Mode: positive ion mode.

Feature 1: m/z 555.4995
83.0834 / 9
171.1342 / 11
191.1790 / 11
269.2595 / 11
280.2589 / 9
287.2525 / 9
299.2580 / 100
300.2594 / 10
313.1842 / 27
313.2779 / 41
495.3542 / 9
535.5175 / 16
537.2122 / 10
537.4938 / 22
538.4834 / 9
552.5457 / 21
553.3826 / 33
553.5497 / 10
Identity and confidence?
Best ion formula, uncertain: C34H67O5+. A better scan would help confirm this. Some main peaks are unassigned, so the spectrum may be mixed. It comes off at 753 s.

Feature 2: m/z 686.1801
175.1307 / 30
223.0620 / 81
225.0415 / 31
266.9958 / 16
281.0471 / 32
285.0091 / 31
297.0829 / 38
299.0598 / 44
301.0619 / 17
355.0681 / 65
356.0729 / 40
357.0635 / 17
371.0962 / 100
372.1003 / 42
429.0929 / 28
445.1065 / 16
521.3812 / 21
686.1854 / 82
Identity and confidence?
Reads as siloxane background ion. A better scan would help confirm this. Estimated probability 0.93. It comes off at 759 s.

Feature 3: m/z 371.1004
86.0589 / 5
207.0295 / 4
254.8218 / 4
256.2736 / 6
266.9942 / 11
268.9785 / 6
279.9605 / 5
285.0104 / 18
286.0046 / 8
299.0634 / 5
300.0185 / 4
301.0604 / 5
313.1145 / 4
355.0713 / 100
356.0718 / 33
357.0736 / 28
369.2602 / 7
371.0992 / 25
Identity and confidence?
Reads as siloxane background ion. Estimated probability 0.95. It comes off at 761 s.

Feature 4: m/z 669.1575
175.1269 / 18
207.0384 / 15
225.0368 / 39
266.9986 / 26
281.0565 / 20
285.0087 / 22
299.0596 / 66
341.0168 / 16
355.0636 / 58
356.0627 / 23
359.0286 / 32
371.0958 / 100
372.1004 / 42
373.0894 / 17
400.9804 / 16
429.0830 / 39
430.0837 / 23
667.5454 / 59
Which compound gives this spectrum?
Reads as siloxane background ion. A better scan would help confirm this. Estimated probability 0.91. It comes off at 762 s.

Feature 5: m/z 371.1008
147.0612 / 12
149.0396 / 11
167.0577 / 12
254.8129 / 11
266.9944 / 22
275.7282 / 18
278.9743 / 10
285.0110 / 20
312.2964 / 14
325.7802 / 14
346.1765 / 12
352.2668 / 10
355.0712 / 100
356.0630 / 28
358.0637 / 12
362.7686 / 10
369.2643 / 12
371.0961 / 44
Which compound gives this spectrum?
Reads as siloxane background ion. A better scan would help confirm this. Estimated probability 0.93. It comes off at 762 s.

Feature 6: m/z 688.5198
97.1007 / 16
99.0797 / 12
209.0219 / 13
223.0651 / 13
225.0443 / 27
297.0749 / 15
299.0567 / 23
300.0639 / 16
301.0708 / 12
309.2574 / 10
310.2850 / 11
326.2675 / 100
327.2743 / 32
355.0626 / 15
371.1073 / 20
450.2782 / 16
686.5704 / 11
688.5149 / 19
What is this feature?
Low-mass fragments fit 99.0797 C6H11O+, 97.1007 C7H13+. Formula: undetermined. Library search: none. It comes off at 768 s.

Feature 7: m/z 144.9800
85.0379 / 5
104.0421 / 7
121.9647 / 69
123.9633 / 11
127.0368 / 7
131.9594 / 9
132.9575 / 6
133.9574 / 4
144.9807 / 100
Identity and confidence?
Reads as inorganic or metal-containing ion. Estimated probability 0.80. It comes off at 769 s.

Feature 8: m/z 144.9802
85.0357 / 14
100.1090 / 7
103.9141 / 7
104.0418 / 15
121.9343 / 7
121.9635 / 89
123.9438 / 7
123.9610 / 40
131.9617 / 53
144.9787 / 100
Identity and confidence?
Reads as inorganic or metal-containing ion. Estimated probability 0.80. It comes off at 771 s.

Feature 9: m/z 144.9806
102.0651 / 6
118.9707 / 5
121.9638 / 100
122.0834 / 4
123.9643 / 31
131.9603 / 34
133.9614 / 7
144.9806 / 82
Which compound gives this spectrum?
Reads as inorganic or metal-containing ion. Estimated probability 0.80. It comes off at 776 s.

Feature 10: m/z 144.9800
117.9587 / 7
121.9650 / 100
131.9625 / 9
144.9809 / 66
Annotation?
Reads as inorganic or metal-containing ion. Estimated probability 0.80. It comes off at 777 s.

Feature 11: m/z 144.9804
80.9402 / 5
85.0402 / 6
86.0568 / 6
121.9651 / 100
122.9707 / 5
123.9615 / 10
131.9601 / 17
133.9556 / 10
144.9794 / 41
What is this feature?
Reads as inorganic or metal-containing ion. Estimated probability 0.80. It comes off at 778 s.

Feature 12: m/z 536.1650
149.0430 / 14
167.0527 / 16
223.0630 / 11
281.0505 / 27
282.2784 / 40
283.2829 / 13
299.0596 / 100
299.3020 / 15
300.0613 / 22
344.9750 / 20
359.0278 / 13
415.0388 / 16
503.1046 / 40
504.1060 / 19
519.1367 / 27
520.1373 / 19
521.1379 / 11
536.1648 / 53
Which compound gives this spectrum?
Losses from the precursor: NH3 to 519.1367. Formula: undetermined. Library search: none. It comes off at 783 s.

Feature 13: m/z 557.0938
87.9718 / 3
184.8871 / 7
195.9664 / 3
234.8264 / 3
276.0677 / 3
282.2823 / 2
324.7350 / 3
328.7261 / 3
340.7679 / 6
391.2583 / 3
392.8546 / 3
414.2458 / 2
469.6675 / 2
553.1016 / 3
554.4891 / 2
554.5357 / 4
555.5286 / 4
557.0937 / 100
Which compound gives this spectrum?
Reads as inorganic or metal-containing ion. Estimated probability 0.65. It comes off at 783 s.

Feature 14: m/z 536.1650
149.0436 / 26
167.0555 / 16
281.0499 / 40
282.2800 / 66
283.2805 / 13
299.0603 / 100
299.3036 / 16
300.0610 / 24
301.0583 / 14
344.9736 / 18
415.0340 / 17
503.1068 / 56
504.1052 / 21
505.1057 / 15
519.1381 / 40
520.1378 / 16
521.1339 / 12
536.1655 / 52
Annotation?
Low-mass fragments fit 149.0436 C5H9O5+. Formula: undetermined. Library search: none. It comes off at 784 s.

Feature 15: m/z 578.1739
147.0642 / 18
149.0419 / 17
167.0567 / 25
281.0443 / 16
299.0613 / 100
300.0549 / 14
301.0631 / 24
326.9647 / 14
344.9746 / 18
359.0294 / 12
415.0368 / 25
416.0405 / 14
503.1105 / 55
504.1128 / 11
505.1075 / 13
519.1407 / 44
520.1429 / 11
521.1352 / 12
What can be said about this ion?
Reads as siloxane background ion. Estimated probability 0.95. It comes off at 784 s.

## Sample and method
Study organism: Sediment community
Mass spectrometer: maXis
Method: maXis
Material: sediment extract
Data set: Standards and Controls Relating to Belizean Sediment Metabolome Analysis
